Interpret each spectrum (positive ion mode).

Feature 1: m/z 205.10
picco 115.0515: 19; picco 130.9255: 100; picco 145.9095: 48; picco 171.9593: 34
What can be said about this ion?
Reads as inorganic or metal-containing ion. This scan alone may not settle the call. RT = 0.8 min

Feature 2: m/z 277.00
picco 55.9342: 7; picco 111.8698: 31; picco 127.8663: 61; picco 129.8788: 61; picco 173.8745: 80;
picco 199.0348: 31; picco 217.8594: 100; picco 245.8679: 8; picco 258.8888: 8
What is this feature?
Reads as inorganic or metal-containing ion. RT = 0.8 min

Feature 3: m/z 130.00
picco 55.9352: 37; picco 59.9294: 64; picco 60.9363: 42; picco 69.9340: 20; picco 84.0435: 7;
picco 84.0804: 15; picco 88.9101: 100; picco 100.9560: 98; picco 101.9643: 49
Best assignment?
Reads as inorganic or metal-containing ion. RT = 0.8 min

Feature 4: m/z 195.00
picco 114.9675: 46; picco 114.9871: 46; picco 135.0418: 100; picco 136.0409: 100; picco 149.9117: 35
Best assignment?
Reads as inorganic or metal-containing ion. This scan alone may not settle the call. RT = 0.8 min

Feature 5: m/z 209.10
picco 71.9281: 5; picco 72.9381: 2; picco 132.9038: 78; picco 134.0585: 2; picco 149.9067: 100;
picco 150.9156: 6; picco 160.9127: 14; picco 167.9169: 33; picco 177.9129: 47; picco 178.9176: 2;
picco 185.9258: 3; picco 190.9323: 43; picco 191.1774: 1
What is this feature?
Reads as inorganic or metal-containing ion. RT = 0.8 min

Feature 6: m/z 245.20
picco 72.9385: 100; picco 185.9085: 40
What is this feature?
Reads as inorganic or metal-containing ion. This scan alone may not settle the call. RT = 0.8 min

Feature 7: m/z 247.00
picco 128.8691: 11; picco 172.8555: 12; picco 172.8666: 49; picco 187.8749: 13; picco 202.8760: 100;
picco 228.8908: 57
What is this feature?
Reads as inorganic or metal-containing ion. RT = 0.8 min

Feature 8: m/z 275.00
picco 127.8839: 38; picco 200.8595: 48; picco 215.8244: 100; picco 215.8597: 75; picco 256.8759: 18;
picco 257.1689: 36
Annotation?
Reads as inorganic or metal-containing ion. This scan alone may not settle the call. RT = 0.8 min

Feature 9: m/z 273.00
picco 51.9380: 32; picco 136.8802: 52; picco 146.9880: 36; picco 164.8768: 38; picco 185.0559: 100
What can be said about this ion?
Reads as inorganic or metal-containing ion. This scan alone may not settle the call. RT = 0.8 min

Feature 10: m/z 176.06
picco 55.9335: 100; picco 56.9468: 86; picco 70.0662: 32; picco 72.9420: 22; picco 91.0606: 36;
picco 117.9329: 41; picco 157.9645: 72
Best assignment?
Reads as inorganic or metal-containing ion. This scan alone may not settle the call. RT = 0.8 min

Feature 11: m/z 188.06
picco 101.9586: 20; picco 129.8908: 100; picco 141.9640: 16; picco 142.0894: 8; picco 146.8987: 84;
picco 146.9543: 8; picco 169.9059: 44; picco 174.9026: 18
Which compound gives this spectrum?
Reads as inorganic or metal-containing ion. RT = 0.8 min

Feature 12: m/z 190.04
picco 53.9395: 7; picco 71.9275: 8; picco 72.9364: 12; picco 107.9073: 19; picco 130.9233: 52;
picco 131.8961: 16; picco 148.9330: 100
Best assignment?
Reads as inorganic or metal-containing ion. RT = 0.8 min

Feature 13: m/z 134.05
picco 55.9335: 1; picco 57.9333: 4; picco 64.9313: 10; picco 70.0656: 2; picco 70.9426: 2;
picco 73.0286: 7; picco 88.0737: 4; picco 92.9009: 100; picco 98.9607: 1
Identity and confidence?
Reads as inorganic or metal-containing ion. RT = 0.8 min

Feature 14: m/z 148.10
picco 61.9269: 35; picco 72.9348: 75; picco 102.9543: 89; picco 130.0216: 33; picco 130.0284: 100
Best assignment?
Reads as inorganic or metal-containing ion. This scan alone may not settle the call. RT = 0.8 min

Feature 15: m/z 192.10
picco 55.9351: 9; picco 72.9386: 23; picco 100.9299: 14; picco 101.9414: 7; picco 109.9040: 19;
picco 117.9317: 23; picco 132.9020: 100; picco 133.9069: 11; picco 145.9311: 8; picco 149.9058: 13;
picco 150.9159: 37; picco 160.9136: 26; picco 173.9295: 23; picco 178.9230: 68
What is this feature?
Reads as inorganic or metal-containing ion. RT = 0.8 min

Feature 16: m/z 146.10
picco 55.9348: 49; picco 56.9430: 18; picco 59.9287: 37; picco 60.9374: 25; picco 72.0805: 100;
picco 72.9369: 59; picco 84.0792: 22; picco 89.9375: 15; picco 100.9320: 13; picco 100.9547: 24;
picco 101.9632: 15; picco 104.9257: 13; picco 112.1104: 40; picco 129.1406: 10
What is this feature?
Reads as inorganic or metal-containing ion. This scan alone may not settle the call. RT = 0.8 min

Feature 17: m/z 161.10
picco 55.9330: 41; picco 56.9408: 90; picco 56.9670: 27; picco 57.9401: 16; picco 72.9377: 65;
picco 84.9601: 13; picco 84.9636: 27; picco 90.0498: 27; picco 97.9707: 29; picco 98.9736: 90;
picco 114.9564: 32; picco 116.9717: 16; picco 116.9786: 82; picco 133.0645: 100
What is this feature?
Reads as inorganic or metal-containing ion. RT = 0.8 min

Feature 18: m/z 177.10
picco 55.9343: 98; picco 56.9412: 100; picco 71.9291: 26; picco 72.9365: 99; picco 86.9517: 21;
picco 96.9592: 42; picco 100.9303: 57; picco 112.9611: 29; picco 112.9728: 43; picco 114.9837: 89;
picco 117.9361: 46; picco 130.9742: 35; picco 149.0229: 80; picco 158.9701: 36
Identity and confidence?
Reads as inorganic or metal-containing ion. RT = 0.8 min

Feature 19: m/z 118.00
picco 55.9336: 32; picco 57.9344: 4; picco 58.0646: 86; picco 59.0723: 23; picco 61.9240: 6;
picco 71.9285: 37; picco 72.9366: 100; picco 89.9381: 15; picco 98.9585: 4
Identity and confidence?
Reads as inorganic or metal-containing ion. RT = 0.8 min

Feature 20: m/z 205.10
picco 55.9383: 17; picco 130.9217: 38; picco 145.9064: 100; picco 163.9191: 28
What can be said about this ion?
Reads as inorganic or metal-containing ion. This scan alone may not settle the call. RT = 0.8 min

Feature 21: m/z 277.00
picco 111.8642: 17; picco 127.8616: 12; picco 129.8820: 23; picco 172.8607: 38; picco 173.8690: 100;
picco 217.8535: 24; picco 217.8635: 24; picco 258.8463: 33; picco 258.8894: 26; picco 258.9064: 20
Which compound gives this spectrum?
Reads as inorganic or metal-containing ion. RT = 0.8 min

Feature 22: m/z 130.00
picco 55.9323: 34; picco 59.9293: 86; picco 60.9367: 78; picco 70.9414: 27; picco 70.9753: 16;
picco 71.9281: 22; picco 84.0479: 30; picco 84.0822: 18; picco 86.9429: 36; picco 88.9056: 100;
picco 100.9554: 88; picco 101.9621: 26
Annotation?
Reads as inorganic or metal-containing ion. RT = 0.8 min

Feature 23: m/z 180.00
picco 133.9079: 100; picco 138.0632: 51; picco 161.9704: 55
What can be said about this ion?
Reads as inorganic or metal-containing ion. This scan alone may not settle the call. RT = 0.8 min

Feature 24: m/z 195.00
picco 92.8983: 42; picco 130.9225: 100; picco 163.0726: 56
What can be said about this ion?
Reads as inorganic or metal-containing ion. This scan alone may not settle the call. RT = 0.8 min

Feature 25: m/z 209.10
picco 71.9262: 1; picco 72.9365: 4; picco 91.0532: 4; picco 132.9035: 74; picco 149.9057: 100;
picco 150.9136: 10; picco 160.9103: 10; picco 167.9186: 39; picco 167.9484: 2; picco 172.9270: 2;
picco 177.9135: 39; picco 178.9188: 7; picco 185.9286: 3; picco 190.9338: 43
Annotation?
Reads as inorganic or metal-containing ion. The spectrum may be mixed. RT = 0.8 min

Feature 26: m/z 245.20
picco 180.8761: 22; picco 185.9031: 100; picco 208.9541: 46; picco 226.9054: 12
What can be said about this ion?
Reads as inorganic or metal-containing ion. This scan alone may not settle the call. RT = 0.8 min

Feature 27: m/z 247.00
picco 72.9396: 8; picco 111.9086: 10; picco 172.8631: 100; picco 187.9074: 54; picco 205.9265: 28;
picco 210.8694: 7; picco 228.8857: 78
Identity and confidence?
Reads as inorganic or metal-containing ion. RT = 0.8 min

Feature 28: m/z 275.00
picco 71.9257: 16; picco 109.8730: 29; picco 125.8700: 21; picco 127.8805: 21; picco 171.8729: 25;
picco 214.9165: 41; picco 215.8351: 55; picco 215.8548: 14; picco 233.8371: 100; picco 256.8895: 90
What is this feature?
Reads as inorganic or metal-containing ion. This scan alone may not settle the call. RT = 0.8 min

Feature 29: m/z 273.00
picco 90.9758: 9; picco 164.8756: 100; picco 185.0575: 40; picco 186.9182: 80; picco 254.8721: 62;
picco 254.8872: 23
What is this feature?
Reads as inorganic or metal-containing ion. This scan alone may not settle the call. RT = 0.8 min

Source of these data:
Sample origin: Mus musculus
Instrument: ABI Sciex 5600 TripleTOF
Preparation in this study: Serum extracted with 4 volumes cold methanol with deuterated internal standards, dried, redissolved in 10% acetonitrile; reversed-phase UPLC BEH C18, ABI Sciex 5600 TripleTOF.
Run details: material: serum; treatment: none (chow diet); genotype: Ahr heterozygous (Ahr+/-); chromatography: Reversed phase; ACQUITY UPLC BEH C18 (100 x 2.1mm,1.7um)
Project: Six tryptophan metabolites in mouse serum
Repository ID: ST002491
